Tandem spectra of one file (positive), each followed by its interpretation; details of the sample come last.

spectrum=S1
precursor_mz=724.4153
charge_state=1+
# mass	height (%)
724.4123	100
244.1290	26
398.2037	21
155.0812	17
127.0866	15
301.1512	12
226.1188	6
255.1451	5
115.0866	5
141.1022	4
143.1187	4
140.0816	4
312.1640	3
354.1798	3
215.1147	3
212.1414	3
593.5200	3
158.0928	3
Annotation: Ion formula probably C31H54N11O9+. RT = 1.0 min.
Peak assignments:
115.0866 C5H11N2O+
140.0816 C6H10N3O+
141.1022 C7H13N2O+
143.1187 C7H15N2O+
158.0928 C6H12N3O2+
215.1147 C8H15N4O3+
226.1188 C10H16N3O3+
244.1290 C10H18N3O4+
724.4123 C31H54N11O9+ (precursor)

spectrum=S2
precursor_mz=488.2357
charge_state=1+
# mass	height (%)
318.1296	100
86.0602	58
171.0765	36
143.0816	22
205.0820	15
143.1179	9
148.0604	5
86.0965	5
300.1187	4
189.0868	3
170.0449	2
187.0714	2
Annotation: Tentatively CC(C)CC(NC(=O)CN)C(=O)N1CC(O)CC1C(=O)NCC(=O)NC(CCC(=O)O)C(=O)O or a related isomer (C20H33N5O9, [M+H]+). Likely class: Carboxylic acids and derivatives. RT = 1.2 min.
Peak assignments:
86.0602 C4H8NO+
86.0965 C5H12N+
143.0816 C6H11N2O2+
143.1179 C7H15N2O+
148.0604 C5H10NO4+
171.0765 C7H11N2O3+
205.0820 C7H13N2O5+
318.1296 C12H20N3O7+
Possible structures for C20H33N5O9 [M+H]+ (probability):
CC(C)CC(NC(=O)CN)C(=O)N1CC(O)CC1C(=O)NCC(=O)NC(CCC(=O)O)C(=O)O, p=41%
CCC(C)C(NC(=O)CN)C(=O)N1CC(O)CC1C(=O)NCC(=O)NC(CCC(=O)O)C(=O)O (in silico), p=4%
something else, p=55%

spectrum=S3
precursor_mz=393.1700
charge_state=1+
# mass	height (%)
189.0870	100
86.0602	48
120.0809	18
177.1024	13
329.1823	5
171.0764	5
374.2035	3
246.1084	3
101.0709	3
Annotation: Formula candidates: C16H29N2O7S+ 0.52. If right, neutral C16H28N2O7S, [M+H]+. Assuming C16H29N2O7S+: fragments: 189.0870 C7H13N2O4+, 177.1024 C10H13N2O+, 171.0764 C7H11N2O3+, 120.0809 C8H10N+, 86.0602 C4H8NO+. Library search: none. RT = 0.8 min

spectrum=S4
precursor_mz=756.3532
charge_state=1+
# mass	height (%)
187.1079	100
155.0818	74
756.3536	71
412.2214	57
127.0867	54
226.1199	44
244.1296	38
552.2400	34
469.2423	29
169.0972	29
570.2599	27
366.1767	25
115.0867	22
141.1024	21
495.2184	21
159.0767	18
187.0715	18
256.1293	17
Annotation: Ion formula probably C31H50N9O13+. RT = 1.1 min.
Peak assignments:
115.0867 C5H11N2O+
141.1024 C7H13N2O+
159.0767 C6H11N2O3+
169.0972 C8H13N2O2+
187.0715 C7H11N2O4+
187.1079 C8H15N2O3+
256.1293 C11H18N3O4+
570.2599 C21H40N5O13+
756.3536 C31H50N9O13+ (precursor)

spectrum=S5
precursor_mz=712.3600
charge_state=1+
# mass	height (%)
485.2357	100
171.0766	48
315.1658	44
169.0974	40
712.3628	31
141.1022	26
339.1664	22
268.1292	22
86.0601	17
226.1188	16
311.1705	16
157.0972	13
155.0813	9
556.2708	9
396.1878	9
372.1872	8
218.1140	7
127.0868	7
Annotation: Small ions: 171.0766 C7H11N2O3+, 169.0974 C8H13N2O2+, 157.0972 C7H13N2O2+, 86.0601 C4H8NO+. Formula: undetermined. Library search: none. RT = 1.2 min

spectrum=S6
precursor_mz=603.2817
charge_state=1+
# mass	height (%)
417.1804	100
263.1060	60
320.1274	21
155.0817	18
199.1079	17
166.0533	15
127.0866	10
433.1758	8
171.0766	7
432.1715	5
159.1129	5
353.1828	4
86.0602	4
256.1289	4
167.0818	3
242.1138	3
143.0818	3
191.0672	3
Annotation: Likely formula C25H42N6O9S ([M+H]+, ion C25H43N6O9S+). Likely class: Polypeptides. RT = 1.1 min.
Peak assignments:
86.0602 C4H8NO+
159.1129 C7H15N2O2+
166.0533 C5H12NO3S+
171.0766 C7H11N2O3+
199.1079 C9H15N2O3+
353.1828 C16H25N4O5+
417.1804 C17H29N4O6S+
433.1758 C17H29N4O7S+

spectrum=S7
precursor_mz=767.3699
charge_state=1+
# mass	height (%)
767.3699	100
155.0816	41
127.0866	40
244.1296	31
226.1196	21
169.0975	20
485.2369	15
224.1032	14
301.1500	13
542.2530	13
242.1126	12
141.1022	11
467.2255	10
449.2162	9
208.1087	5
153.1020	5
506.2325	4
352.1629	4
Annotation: Likely formula C32H50N10O12 ([M+H]+, ion C32H51N10O12+). RT = 1.1 min.
Peak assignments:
141.1022 C7H13N2O+
153.1020 C8H13N2O+
169.0975 C8H13N2O2+
208.1087 C10H14N3O2+
224.1032 C10H14N3O3+
226.1196 C10H16N3O3+
767.3699 C32H51N10O12+ (precursor)
Possible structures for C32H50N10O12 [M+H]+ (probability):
CC(NC(=O)C1CCCN1C(=O)CN)C(=O)NCC(=O)N1CCCC1C(=O)NC(CO)C(=O)NCC(=O)N1CCCC1C(=O)NC(C)C(=O)NCC(=O)O (in silico), p=12%
something else, p=88%

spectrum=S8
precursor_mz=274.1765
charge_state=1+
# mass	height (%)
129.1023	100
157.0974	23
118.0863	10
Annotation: Tentatively Gly-Val-Val, CC(C)C(NC(=O)C(NC(=O)CN)C(C)C)C(=O)O or a related isomer (C12H23N3O4, [M+H]+). RT = 0.9 min.
Peak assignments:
118.0863 C5H12NO2+
129.1023 C6H13N2O+
157.0974 C7H13N2O2+
Possible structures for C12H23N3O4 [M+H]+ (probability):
Gly-Val-Val, CC(C)C(NC(=O)C(NC(=O)CN)C(C)C)C(=O)O, p=63%
something else, p=37%

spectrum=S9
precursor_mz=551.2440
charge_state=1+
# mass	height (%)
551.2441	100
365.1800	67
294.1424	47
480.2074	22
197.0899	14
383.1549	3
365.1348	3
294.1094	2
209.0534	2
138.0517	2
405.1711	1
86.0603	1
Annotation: Ion formula probably C22H36N6NaO9+. RT = 1.0 min.
Peak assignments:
197.0899 C7H14N2NaO3+
551.2441 C22H36N6NaO9+ (precursor)

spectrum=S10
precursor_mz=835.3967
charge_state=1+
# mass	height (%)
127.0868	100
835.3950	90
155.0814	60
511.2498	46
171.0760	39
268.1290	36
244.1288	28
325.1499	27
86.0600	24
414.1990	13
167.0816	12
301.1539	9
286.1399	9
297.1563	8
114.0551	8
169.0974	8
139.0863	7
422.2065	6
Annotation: Likely formula C36H54N10O13 ([M+H]+, ion C36H55N10O13+). RT = 1.1 min.
Peak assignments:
86.0600 C4H8NO+
114.0551 C5H8NO2+
139.0863 C7H11N2O+
167.0816 C8H11N2O2+
169.0974 C8H13N2O2+
171.0760 C7H11N2O3+
244.1288 C10H18N3O4+
268.1290 C12H18N3O4+
286.1399 C12H20N3O5+
835.3950 C36H55N10O13+ (precursor)
Possible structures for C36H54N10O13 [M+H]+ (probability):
CC(NC(=O)C1CCCN1C(=O)CNC(=O)C1CC(O)CN1C(=O)C1CCCN1C(=O)CNC(=O)C1CC(O)CN1C(=O)C1CCCN1C(=O)CN)C(=O)NCC(=O)O (in silico), p=18%
something else, p=82%

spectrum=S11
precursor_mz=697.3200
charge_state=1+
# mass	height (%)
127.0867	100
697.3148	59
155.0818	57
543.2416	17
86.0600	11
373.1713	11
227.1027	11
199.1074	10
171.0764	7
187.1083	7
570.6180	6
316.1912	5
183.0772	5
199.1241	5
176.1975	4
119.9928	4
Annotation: Ion formula probably C29H45N8O12+. RT = 0.8 min.
Peak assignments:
86.0600 C4H8NO+
119.9928 C2H2NO5+
171.0764 C7H11N2O3+
183.0772 C8H11N2O3+
187.1083 C8H15N2O3+
199.1074 C9H15N2O3+
199.1241 C13H15N2+
227.1027 C10H15N2O4+
316.1912 C19H26NO3+
697.3148 C29H45N8O12+ (precursor)
Possible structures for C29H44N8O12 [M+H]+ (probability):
CC(NC(=O)CNC(=O)C(CCC(=O)O)NC(=O)C1CCCN1C(=O)CNC(=O)C1CC(O)CN1C(=O)C1CCCN1C(=O)CN)C(=O)O (in silico), p=10%
something else, p=90%

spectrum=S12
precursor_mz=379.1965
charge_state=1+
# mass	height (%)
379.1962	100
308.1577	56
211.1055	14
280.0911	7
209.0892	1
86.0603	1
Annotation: Ion formula probably C16H28N4NaO5+. RT = 1.2 min.
Peak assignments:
211.1055 C8H16N2NaO3+
280.0911 C10H15N3NaO5+ loss of C6H13N
308.1577 C13H23N3NaO4+ loss of C3H5NO
379.1962 C16H28N4NaO5+ (precursor)

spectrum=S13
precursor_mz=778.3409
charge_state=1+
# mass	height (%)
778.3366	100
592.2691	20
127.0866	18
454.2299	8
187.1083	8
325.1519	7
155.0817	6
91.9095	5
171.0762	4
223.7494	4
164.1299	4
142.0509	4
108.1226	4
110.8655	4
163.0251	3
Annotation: Small ions: 171.0762 C7H11N2O3+. Formula: undetermined. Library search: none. RT = 1.2 min

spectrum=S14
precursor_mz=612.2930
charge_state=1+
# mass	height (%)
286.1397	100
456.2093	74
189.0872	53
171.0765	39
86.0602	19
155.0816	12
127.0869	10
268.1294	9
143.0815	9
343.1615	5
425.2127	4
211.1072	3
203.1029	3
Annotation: Small ions: 171.0765 C7H11N2O3+, 143.0815 C6H11N2O2+, 86.0602 C4H8NO+. Formula candidates: C32H42N3O9+ 0.11. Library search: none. RT = 1.0 min

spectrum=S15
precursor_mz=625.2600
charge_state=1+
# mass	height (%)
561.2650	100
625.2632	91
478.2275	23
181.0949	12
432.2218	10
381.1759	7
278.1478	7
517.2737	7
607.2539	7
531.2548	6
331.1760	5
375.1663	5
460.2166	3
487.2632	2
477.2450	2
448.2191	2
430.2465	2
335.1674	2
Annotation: Ion formula probably C25H42N6NaO9S+. This ion alone may not settle the call. RT = 1.0 min.
Peak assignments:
181.0949 C7H14N2NaO2+
278.1478 C12H21N3NaO3+
478.2275 C20H33N5NaO7+
517.2737 C23H38N6NaO6+
561.2650 C24H38N6NaO8+ loss of CH4OS
607.2539 C25H40N6NaO8S+ loss of H2O
625.2632 C25H42N6NaO9S+ (precursor)

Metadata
Organism: Pseudomonas sp. 1606 and Bacillus
Mass spectrometer: Q Exactive
Study design: Interaction between Pseudomonas sp. 1606 and Bacillus velezensis FZB42 grown on solid KB medium. Monocultures, co-cultures with FZB42 and mutants, and interaction areas were sampled at 24 h and 48 h.
Preparation in this study: Bacteria grown on solid KB agar; agar extracts analysed by LC-MS/MS on a Q Exactive.
Time: 24 h
Project: Pseud Bac interaction
